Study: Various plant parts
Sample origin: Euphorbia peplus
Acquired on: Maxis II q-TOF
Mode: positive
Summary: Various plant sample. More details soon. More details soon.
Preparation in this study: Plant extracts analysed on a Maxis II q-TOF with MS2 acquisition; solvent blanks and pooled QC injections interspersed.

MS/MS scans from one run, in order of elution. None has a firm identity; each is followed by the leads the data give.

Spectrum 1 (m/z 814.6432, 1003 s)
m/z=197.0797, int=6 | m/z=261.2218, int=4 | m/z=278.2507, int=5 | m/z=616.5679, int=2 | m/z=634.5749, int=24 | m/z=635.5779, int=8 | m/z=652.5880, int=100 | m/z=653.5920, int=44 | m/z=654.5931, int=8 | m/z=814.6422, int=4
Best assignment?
Tentatively the lipid HexCer 40:2;O4 (C46H87NO10, [M+H]+). Estimated probability 0.64.

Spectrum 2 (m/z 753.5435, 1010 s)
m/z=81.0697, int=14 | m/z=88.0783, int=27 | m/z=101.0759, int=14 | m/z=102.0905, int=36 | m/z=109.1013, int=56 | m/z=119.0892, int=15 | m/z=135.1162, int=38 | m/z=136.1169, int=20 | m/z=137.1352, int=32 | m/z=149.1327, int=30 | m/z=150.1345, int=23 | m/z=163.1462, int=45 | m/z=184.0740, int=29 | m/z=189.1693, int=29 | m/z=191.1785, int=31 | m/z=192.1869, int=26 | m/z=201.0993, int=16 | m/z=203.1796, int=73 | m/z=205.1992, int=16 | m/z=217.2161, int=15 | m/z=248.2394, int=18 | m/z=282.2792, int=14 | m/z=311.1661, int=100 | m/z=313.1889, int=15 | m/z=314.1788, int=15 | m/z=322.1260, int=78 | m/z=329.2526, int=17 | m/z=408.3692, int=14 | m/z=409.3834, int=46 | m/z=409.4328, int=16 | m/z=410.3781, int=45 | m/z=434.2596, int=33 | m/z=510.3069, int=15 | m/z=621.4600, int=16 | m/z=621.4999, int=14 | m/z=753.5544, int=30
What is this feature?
Ion formula probably C45H73N2O7+. This ion alone may not settle the call. Estimated probability 0.80.

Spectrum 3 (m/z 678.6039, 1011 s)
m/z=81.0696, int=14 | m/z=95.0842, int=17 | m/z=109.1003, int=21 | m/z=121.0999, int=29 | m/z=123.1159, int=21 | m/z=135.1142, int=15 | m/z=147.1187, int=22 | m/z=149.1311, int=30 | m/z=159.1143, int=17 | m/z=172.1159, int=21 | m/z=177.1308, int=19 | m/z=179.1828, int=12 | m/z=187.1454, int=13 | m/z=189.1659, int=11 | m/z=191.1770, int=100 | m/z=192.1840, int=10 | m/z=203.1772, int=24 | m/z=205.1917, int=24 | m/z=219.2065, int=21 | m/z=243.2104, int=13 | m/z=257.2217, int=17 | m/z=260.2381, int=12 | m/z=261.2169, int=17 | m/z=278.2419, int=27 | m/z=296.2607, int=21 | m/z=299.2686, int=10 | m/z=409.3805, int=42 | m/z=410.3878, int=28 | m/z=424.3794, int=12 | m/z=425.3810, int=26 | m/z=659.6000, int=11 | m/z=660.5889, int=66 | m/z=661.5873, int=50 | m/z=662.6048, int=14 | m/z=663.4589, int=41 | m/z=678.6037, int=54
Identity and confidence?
Ion formula probably C42H80NO5+. Estimated probability 0.62.
Ranked candidates for C42H76O5 [M+NH4]+: CCCCCCCCCCCC(=O)OC1CCC2(C)C(CCC3(C)C2CC(O)C2C(C(C)(O)CCCC(C)(C)O)CCC23C)C1(C)C, p=0.07; CCCCCCCCCCCC(=O)OC1CC2C3(C)CCC(O)C(C)(C)C3CCC2(C)C2(C)CCC(C(C)(O)CCCC(C)(C)O)C12, p=0.05; other, p=0.88

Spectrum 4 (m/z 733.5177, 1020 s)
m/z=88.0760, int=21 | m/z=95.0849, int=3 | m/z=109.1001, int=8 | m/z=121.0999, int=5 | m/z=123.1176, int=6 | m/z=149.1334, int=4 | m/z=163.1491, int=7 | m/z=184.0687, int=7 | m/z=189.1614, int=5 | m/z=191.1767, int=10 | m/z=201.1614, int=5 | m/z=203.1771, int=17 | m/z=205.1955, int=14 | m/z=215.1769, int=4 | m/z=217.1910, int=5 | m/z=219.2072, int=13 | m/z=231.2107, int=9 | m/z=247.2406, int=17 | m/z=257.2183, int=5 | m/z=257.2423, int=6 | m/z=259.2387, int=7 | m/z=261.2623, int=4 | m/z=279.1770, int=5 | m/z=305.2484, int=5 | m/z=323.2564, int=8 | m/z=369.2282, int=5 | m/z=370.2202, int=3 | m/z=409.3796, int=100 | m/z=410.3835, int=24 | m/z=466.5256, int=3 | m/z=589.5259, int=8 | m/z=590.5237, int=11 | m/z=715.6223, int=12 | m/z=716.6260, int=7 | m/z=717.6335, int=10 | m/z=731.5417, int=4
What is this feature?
Ion formula probably C45H69N2O6+. This ion alone may not settle the call. Estimated probability 0.78.

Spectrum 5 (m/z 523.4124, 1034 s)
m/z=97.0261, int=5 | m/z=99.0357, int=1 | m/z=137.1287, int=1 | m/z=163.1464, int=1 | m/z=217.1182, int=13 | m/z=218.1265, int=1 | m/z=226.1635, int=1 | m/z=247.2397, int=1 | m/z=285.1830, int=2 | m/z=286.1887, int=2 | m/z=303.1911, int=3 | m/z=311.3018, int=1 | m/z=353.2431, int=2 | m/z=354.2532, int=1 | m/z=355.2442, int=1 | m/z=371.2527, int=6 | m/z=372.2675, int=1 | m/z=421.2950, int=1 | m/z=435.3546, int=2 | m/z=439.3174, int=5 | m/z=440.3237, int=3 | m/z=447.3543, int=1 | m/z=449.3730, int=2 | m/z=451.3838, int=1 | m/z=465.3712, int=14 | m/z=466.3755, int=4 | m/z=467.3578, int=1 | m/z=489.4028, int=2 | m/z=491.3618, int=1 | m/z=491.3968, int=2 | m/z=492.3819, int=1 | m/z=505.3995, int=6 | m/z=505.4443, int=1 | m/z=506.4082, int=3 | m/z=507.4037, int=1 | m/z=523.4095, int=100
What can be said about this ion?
Candidate ion formulas, none certain: C30H55N2O5+ (88% of fragment height); C33H56NaO3+ (90% of fragment height). The first would be C30H54N2O5 as [M+H]+. Losses from the precursor: H2O to 505.3995.

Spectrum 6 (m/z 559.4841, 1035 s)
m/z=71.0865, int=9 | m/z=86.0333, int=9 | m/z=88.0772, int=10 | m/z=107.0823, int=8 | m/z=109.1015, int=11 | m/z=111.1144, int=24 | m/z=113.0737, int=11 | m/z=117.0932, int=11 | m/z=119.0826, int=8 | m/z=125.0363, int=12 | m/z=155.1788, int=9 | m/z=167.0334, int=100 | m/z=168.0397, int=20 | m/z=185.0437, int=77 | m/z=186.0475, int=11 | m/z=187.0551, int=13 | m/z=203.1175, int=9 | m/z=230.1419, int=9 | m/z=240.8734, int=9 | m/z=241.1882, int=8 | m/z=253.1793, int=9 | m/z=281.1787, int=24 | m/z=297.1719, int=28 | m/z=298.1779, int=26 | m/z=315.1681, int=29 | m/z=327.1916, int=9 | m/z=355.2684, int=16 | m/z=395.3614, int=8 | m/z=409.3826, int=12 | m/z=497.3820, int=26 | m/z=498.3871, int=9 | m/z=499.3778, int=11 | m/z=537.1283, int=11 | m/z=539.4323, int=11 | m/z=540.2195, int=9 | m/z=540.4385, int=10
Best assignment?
Small ions: 155.1788 C11H23+, 109.1015 C8H13+, 88.0772 C4H10NO+, 71.0865 C5H11+.

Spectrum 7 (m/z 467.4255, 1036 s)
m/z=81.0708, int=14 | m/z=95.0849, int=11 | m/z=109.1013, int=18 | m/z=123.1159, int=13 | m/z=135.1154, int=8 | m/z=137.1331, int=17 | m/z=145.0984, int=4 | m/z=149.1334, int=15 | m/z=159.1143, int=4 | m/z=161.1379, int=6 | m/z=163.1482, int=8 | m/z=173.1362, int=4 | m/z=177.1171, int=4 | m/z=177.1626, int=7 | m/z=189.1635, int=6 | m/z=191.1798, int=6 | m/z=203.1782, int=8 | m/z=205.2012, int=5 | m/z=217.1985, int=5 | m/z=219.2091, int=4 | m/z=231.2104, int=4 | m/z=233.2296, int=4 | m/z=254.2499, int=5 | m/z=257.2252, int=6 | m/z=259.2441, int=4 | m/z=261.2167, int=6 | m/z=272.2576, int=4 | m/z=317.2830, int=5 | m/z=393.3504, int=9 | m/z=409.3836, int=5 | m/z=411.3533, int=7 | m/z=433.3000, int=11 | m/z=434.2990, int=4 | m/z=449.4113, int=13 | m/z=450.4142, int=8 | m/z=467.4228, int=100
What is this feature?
Ion C33H55O+, likely [M+H]+ of C33H54O; structure open. Class: Prenol lipids. Estimated probability 0.86.

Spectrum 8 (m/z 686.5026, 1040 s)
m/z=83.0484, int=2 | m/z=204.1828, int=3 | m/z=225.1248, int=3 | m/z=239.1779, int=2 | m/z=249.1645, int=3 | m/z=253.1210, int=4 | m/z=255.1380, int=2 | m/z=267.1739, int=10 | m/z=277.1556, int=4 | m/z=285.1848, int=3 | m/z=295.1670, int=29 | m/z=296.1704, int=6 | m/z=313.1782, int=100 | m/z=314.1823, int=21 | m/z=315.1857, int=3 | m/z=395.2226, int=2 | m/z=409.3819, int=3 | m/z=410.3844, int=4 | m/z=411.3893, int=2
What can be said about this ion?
Ion C41H68NO7+, likely [M+NH4]+ of C41H64O7; structure open. Class: Prenol lipids. Estimated probability 0.86.
